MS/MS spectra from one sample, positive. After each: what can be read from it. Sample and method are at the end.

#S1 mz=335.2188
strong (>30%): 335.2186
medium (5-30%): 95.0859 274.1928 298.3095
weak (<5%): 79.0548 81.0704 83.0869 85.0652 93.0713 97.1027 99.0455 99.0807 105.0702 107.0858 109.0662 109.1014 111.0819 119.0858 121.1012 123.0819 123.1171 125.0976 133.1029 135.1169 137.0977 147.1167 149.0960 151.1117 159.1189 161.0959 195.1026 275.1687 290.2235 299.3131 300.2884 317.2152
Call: Ion formula C18H32NaO4+; adduct and structure open. A better scan would help confirm this. RT = 4.8 min

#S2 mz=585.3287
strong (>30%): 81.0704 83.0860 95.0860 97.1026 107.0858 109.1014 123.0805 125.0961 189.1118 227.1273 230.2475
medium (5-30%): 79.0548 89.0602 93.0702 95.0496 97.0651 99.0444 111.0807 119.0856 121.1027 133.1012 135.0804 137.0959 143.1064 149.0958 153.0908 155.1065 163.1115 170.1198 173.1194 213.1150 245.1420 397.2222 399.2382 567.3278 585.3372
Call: Tentative formulas, best first: C29H50N2O8P+ (91% of fragment height); C31H45N4O7+ (91% of fragment height). Low-mass fragments fit 163.1115 C11H15O+, 155.1065 C9H15O2+, 149.0958 C10H13O+, 143.1064 C8H15O2+, 137.0959 C9H13O+, 135.0804 C9H11O+, 133.1012 C10H13+, 123.0805 C8H11O+, 119.0856 C9H11+, 111.0807 C7H11O+, 109.1014 C8H13+, 107.0858 C8H11+, 99.0444 C5H7O2+, 97.0651 C6H9O+, 95.0860 C7H11+, 95.0496 C6H7O+, 93.0702 C7H9+, 89.0602 C4H9O2+, 83.0860 C6H11+, 81.0704 C6H9+, 79.0548 C6H7+. Commonly read as 89.0602 (polyethylene glycol unit), though other structures fit. RT = 4.8 min

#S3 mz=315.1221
strong (>30%): 149.0594 [C9H9O2+]
medium (5-30%): 105.0337 [C7H5O+] 150.0627
Call: Likely Diethylene glycol dibenzoate, O=C(OCCOCCOC(=O)c1ccccc1)c1ccccc1 or a close isomer (C18H18O5, [M+H]+). RT = 5.0 min.
Candidates for C18H18O5 [M+H]+, with the chance of each: 0.42 Diethylene glycol dibenzoate, O=C(OCCOCCOC(=O)c1ccccc1)c1ccccc1; 0.58 something else

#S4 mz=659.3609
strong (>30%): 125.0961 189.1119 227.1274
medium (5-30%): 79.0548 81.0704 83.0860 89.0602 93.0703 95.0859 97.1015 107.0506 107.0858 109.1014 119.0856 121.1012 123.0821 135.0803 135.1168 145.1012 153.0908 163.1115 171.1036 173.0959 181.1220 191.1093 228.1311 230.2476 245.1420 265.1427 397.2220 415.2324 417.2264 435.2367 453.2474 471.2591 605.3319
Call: Tentative formulas, best first: C33H55O13+ (91% of fragment height). Low-mass fragments fit 163.1115 C11H15O+, 145.1012 C11H13+, 135.1168 C10H15+, 135.0803 C9H11O+, 121.1012 C9H13+, 119.0856 C9H11+, 109.1014 C8H13+, 107.0858 C8H11+, 97.1015 C7H13+, 95.0859 C7H11+, 93.0703 C7H9+, 89.0602 C4H9O2+, 83.0860 C6H11+, 81.0704 C6H9+, 79.0548 C6H7+. RT = 4.8 min

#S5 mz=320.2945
strong (>30%): 91.0546 [C7H7+] 320.2941 [precursor]
weak (<5%): 81.0704 [C6H9+] 83.0867 92.0579 93.0712 95.0497 [C6H7O+] 95.0868 97.1016 [C7H13+] 99.0454 101.0610 105.0711 107.0870 109.0650 [C7H9O+] 109.1026 119.0858 [C9H11+] 121.1012 [C9H13+] 123.0804 [C8H11O+] 125.0960 133.1028 135.0804 [C9H11O+] 135.1167 [C10H15+] 137.0611 151.0771 153.0928 163.1135 167.0958 183.1741 [C12H23O+] 184.1780 185.1834 209.1542 212.2371 [C14H30N+] 228.2318 [C14H30NO+ (C7H8 lost)] 245.0732 303.1994 303.2359
Call: Ion C21H38NO+, likely [M]+ of C21H38NO; structure open. Likely class: Benzene and substituted derivatives. RT = 4.7 min.
Candidates for C21H38NO [M]+, with the chance of each: 0.41 benzyl-(2-hydroxydodecyl)-dimethylazanium, CCCCCCCCCCC(O)C[N+](C)(C)Cc1ccccc1; 0.59 something else

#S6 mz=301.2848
strong (>30%): 240.2317 [C15H30NO+ (C2H7NO lost)]
medium (5-30%): 111.0442 [C6H7O2+] 129.0545 241.2350 301.2845 [precursor]
weak (<5%): 81.0703 95.0859 [C7H11+] 101.0600 [C5H9O2+] 147.0649
Call: Likely lauramidopropyl dimethylamine oxide, CCCCCCCCCCCC(=O)NCCC[N+](C)(C)[O-] or a close isomer (C17H36N2O2, [M+H]+). Likely class: Fatty Acyls. RT = 4.8 min.
Candidates for C17H36N2O2 [M+H]+, with the chance of each: 0.75 lauramidopropyl dimethylamine oxide, CCCCCCCCCCCC(=O)NCCC[N+](C)(C)[O-]; 0.25 something else

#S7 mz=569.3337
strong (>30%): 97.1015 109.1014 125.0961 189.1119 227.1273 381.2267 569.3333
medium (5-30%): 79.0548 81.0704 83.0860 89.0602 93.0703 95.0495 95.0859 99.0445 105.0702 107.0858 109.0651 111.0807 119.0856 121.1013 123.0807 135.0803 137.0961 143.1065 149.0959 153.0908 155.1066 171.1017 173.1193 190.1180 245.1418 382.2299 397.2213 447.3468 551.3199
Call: Tentative formulas, best first: C29H50N2O7P+ (96% of fragment height); C31H45N4O6+ (96% of fragment height). Low-mass fragments fit 171.1017 C9H15O3+, 155.1066 C9H15O2+, 149.0959 C10H13O+, 143.1065 C8H15O2+, 137.0961 C9H13O+, 135.0803 C9H11O+, 123.0807 C8H11O+, 121.1013 C9H13+, 119.0856 C9H11+, 111.0807 C7H11O+, 109.1014 C8H13+, 109.0651 C7H9O+, 107.0858 C8H11+, 105.0702 C8H9+, 99.0445 C5H7O2+, 97.1015 C7H13+, 95.0859 C7H11+, 95.0495 C6H7O+, 93.0703 C7H9+, 89.0602 C4H9O2+, 83.0860 C6H11+, 81.0704 C6H9+, 79.0548 C6H7+. RT = 5.0 min

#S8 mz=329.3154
strong (>30%): 268.2630 [C17H34NO+ (C2H7NO lost)]
medium (5-30%): 269.2662 329.3156 [precursor]
Call: [M+H]+ of C19H40N2O2; a weak lead is N,N-dimethyl-3-(tetradecanoylamino)propan-1-amine oxide, CCCCCCCCCCCCCC(=O)NCCC[N+](C)(C)[O-] or something close to it. Likely class: Fatty Acyls. RT = 4.9 min.
Candidates for C19H40N2O2 [M+H]+, with the chance of each: 0.48 N,N-dimethyl-3-(tetradecanoylamino)propan-1-amine oxide, CCCCCCCCCCCCCC(=O)NCCC[N+](C)(C)[O-]; 0.52 something else

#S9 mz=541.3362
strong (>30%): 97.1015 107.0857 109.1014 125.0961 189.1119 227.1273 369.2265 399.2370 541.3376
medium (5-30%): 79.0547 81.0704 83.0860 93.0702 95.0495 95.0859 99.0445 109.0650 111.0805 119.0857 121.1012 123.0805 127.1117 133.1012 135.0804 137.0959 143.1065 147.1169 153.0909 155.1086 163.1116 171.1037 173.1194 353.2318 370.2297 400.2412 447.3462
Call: Tentative formulas, best first: C29H49O9+ (89% of fragment height). Assuming C29H49O9+: fragments: 399.2370 C21H35O7+, 369.2265 C20H33O6+, 353.2318 C20H33O5+, 227.1273 C12H19O4+, 189.1119 C9H17O4+, 163.1116 C11H15O+, 153.0909 C9H13O2+, 147.1169 C11H15+, 143.1065 C8H15O2+, 137.0959 C9H13O+, 135.0804 C9H11O+, 133.1012 C10H13+, 127.1117 C8H15O+, 123.0805 C8H11O+, 121.1012 C9H13+, 119.0857 C9H11+, 111.0805 C7H11O+, 109.1014 C8H13+, 109.0650 C7H9O+, 107.0857 C8H11+, 99.0445 C5H7O2+, 97.1015 C7H13+, 95.0859 C7H11+, 95.0495 C6H7O+, 93.0702 C7H9+, 83.0860 C6H11+, 81.0704 C6H9+, 79.0547 C6H7+. RT = 5.0 min

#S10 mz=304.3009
strong (>30%): 91.0546 [C7H7+] 136.1120 [C9H14N+] 304.3015 [precursor]
medium (5-30%): 212.2369 [C14H30N+ (C7H8 lost)]
weak (<5%): 85.1017 [C6H13+] 92.0579 105.0701 119.0870 134.0962 137.1153 156.1745 213.2406 268.2993
Call: Ion C21H38N+, likely [M]+ of C21H38N; structure open. Likely class: Benzene and substituted derivatives. RT = 5.1 min.
Candidates for C21H38N [M]+, with the chance of each: 0.30 Benzododecinium, CCCCCCCCCCCC[N+](C)(C)Cc1ccccc1; 0.05 benzyl-dodecan-2-yl-dimethylazanium, CCCCCCCCCCC(C)[N+](C)(C)Cc1ccccc1; 0.65 something else

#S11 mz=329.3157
strong (>30%): 268.2631 [C17H34NO+ (C2H7NO lost)]
medium (5-30%): 269.2664 329.3158 [precursor]
Call: [M+H]+ of C19H40N2O2; a weak lead is N,N-dimethyl-3-(tetradecanoylamino)propan-1-amine oxide, CCCCCCCCCCCCCC(=O)NCCC[N+](C)(C)[O-] or something close to it. Likely class: Fatty Acyls. RT = 5.0 min.
Candidates for C19H40N2O2 [M+H]+, with the chance of each: 0.62 N,N-dimethyl-3-(tetradecanoylamino)propan-1-amine oxide, CCCCCCCCCCCCCC(=O)NCCC[N+](C)(C)[O-]; 0.38 something else

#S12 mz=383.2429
strong (>30%): 109.1014 [C8H13+] 383.2430 [precursor]
medium (5-30%): 81.0704 [C6H9+] 83.0860 [C6H11+] 91.0546 [C7H7+] 93.0702 [C7H9+] 95.0859 [C7H11+] 107.0857 [C8H11+] 110.1046 111.0807 [C7H11O+] 119.0856 [C9H11+] 121.1012 [C9H13+] 125.0962 137.0960 [C9H13O+] 155.1064 [C9H15O2+] 173.1171 [C9H17O3+] 293.2110 [C18H29O3+ (C3H6O3 lost)]
weak (<5%): 79.0547 85.0653 [C5H9O+] 95.0494 97.0652 [C6H9O+] 97.1014 [C7H13+] 99.0443 [C5H7O2+] 99.0809 105.0703 109.0650 123.0806 [C8H11O+] 133.1011 135.0804 135.1168 145.1005 147.1164 149.0959 153.0904 174.1202 189.1121
Call: Tentative composition C21H35O6+. RT = 4.8 min

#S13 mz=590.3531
strong (>30%): 97.1015 [C7H13+] 125.0961 137.0596 [C8H9O2+] 189.1118 [C9H17O4+] 227.1273 [C12H19O4+] 385.2211 [C20H33O7+]
medium (5-30%): 79.0547 [C6H7+] 81.0703 [C6H9+] 83.0860 [C6H11+] 93.0702 [C7H9+] 95.0859 [C7H11+] 107.0857 [C8H11+] 109.1014 [C8H13+] 111.0806 [C7H11O+] 135.0802 [C9H11O+] 143.1065 [C8H15O2+] 153.0908 [C9H13O2+] 171.1013 [C9H15O3+] 175.0962 [C8H15O4+] 189.0915 [C12H13O2+] 190.1150 203.1062 [C13H15O2+] 205.0491 [C11H9O4+] 213.1116 [C11H17O4+] 228.1308 245.1378 [C12H21O5+] 247.0596 [C13H11O5+] 367.2105 [C20H31O6+] 383.2024 386.2246 397.2212 [C21H33O7+] 399.2362 [C21H35O7+] 415.2317 [C21H35O8+] 537.3033 [C29H45O9+ (2 H2O + NH3 lost)] 555.3148 [C29H47O10+ (H2O + NH3 lost)] 556.3186
Call: Tentative composition C29H52NO11+. RT = 4.9 min

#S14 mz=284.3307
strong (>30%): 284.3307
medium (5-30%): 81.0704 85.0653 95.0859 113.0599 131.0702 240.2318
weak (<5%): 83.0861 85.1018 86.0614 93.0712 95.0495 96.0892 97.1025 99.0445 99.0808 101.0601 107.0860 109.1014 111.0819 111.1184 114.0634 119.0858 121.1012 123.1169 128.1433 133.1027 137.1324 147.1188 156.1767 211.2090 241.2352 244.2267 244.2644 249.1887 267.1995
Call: Tentative composition C19H42N+. A better scan would help confirm this. RT = 5.0 min

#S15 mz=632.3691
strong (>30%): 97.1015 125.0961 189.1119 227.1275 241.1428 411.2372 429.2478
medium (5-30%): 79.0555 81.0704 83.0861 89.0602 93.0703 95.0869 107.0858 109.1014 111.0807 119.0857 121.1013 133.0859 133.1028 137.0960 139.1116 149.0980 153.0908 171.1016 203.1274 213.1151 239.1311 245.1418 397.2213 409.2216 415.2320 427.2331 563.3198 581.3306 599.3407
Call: Low-mass fragments fit 171.1016 C9H15O3+, 139.1116 C9H15O+, 137.0960 C9H13O+, 133.0859 C6H13O3+, 121.1013 C9H13+, 119.0857 C9H11+, 111.0807 C7H11O+, 109.1014 C8H13+, 107.0858 C8H11+, 97.1015 C7H13+, 93.0703 C7H9+, 89.0602 C4H9O2+, 83.0861 C6H11+, 81.0704 C6H9+. Commonly read as 89.0602 (polyethylene glycol unit), though other structures fit. RT = 5.0 min

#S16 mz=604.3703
strong (>30%): 97.1015 [C7H13+] 125.0961 189.1118 [C9H17O4+] 227.1275 [C12H19O4+] 399.2373 [C21H35O7+]
medium (5-30%): 79.0538 [C6H7+] 81.0694 [C6H9+] 83.0851 [C6H11+] 89.0591 [C4H9O2+] 93.0703 [C7H9+] 95.0859 [C7H11+] 107.0858 [C8H11+] 109.1014 [C8H13+] 111.0806 [C7H11O+] 119.0856 [C9H11+] 121.1014 [C9H13+] 126.0994 133.0861 [C6H13O3+] 135.0803 [C9H11O+] 143.1064 [C8H15O2+] 153.0908 [C9H13O2+] 171.1015 [C9H15O3+] 173.1164 [C9H17O3+] 190.1152 213.1115 [C11H17O4+] 228.1309 245.1374 [C12H21O5+] 381.2269 [C21H33O6+] 397.2214 [C21H33O7+] 398.2247 400.2411 415.2318 [C21H35O8+] 416.2350 551.3168 569.3310 [C30H49O10+ (H2O + NH3 lost)] 570.3355
Call: Tentative composition C30H54NO11+. RT = 5.0 min

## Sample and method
Source given for the study: environmental samples
Mass spectrometer: Q Exactive
Setting: roommates apartment
Extract: 50% ethanol swab
Material: surface swab
Title: MS Human Habitat Group 4
